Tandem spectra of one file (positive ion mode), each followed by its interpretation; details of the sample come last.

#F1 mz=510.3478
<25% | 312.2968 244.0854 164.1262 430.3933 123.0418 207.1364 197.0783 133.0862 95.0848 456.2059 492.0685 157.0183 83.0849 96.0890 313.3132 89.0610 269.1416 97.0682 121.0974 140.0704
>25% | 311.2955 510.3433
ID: Low-mass fragments fit 121.0974 C4H13N2O2+, 83.0849 C6H11+. No formula scored well. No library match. Retention time: 6.1 min.

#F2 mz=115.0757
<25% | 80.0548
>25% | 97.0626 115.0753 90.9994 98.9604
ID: Likely formula C6H10O2 ([M+H]+, ion C6H11O2+). Retention time: 8.8 min.

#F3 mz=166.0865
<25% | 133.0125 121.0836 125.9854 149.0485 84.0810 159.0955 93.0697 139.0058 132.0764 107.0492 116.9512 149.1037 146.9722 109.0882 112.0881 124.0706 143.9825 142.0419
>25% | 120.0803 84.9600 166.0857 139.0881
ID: Likely formula C9H11NO2 ([M+H]+, ion C9H12NO2+). Retention time: 0.9 min.

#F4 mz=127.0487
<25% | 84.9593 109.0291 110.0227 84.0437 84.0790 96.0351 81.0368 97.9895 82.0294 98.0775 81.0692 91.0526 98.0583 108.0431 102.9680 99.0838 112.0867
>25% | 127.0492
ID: Precursor loses NH3 to 110.0227, HNCO to 84.0437. Low-mass fragments fit 84.0437 C4H6NO+. Often a marker: 84.0437 (glutamate or glutamine fragment); isomers are possible. No formula scored well. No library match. Retention time: 0.8 min.

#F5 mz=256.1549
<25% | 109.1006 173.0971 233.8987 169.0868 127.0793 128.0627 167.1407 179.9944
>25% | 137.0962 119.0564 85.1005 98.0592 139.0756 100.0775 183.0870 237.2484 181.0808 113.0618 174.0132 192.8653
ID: Best ion formula, uncertain: C13H22NO4+. The call may need more than this one scan. Retention time: 8.1 min.

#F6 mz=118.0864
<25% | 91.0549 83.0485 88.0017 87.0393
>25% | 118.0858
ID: Composition C5H12NO2+; not identified further. Retention time: 3.0 min.

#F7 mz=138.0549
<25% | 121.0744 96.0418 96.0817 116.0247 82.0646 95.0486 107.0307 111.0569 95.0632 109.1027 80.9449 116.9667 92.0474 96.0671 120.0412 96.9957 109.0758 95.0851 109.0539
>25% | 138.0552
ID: Composition C7H8NO2+; not identified further. Retention time: 1.8 min.

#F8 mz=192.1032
<25% | 175.0941 150.0449 146.1026 134.0152 146.0575 147.0441 [C9H7O2+ (C2H7N lost)] 168.0893 118.0624 192.1031 [precursor] 149.0774 169.0547 113.9372 168.0143 158.0609 [C10H8NO+ (CH6O lost)] 82.0624 132.0457 149.9509 117.0712 131.0868 133.0108 169.0882
>25% | 174.0916 [C11H12NO+ (H2O lost)]
ID: Best ion formula, uncertain: C11H14NO2+. Retention time: 3.1 min.

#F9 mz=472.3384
<25% | 266.1104 123.0773 [C3H11N2O3+] 95.0869 176.1075 [C11H14NO+] 326.0787 113.0985 429.3407 391.3052 [C21H43O6+ (C3H3N3 lost)] 149.1410
>25% | 411.3248 [C23H43N2O4+ (CH3NO2 lost)] 393.3107 [C23H41N2O3+ (CH5NO3 lost)] 437.3000 [C24H41N2O5+ (H2O + NH3 lost)] 419.2918 [C24H39N2O4+ (2 H2O + NH3 lost)] 159.0756 113.0702 [C5H9N2O+] 115.0847 279.2292 [C13H31N2O4+] 438.3074 [C24H42N2O5+•] 81.0693 [C6H9+] 167.0363 206.1031 [C8H16NO5+] 412.3281
ID: Best ion formula, uncertain: C24H46N3O6+. Retention time: 3.4 min.
Structure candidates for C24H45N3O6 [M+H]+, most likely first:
  21% NC(=O)NCCCC(NC(=O)CCCCCCCCCCCCCCCCC(=O)O)C(=O)O (in silico)
  79% something else

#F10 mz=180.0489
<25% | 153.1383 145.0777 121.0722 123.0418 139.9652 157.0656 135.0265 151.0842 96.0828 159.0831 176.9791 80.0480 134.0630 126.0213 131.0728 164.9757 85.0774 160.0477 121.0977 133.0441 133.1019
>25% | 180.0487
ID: Precursor loses CH3NO to 135.0265. No formula scored well. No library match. Retention time: 3.0 min.

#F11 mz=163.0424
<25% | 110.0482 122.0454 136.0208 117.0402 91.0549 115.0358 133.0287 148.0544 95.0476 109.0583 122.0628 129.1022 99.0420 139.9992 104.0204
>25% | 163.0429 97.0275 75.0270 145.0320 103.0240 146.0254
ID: Precursor loses H2O to 145.0320. No formula scored well. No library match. Retention time: 2.3 min.

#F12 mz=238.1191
<25% | 192.1175 136.0760 [C8H10NO+] 187.1133 143.1133 122.1020 221.1101 158.0912 146.0562 [C4H8N3O3+ (C7H8 lost)] 228.1825 82.0664 215.0891
>25% | 195.1124 [C10H15N2O2+ (HNCO lost)] 238.1175 [precursor] 120.0812 [C8H10N+] 84.0800 [C5H10N+] 110.0713 [C5H8N3+] 86.0969 [C5H12N+] 112.0860 175.1186 129.1020 [C6H13N2O+] 148.0873 [C8H10N3+ (C3H6O3 lost)] 149.0935
ID: Best ion formula, uncertain: C11H16N3O3+. Retention time: 0.9 min.

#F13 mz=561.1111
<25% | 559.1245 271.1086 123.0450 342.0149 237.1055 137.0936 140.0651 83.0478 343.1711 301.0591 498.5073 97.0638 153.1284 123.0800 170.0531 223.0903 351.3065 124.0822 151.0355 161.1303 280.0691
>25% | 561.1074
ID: Low-mass fragments fit 153.1284 C10H17O+, 123.0450 C7H7O2+. No formula scored well. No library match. Retention time: 6.1 min.

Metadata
Source: Eggerthella sinensis
Instrument: maXis
Preparation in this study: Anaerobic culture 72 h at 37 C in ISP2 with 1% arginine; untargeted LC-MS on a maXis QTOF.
Setting: anaerobic, 37 C
Method: maXis
Time: 72 h
Strain: DSM16107
Medium: ISP2 with 1% arginine
Study: UCSF E lenta cultures of 30 isolates
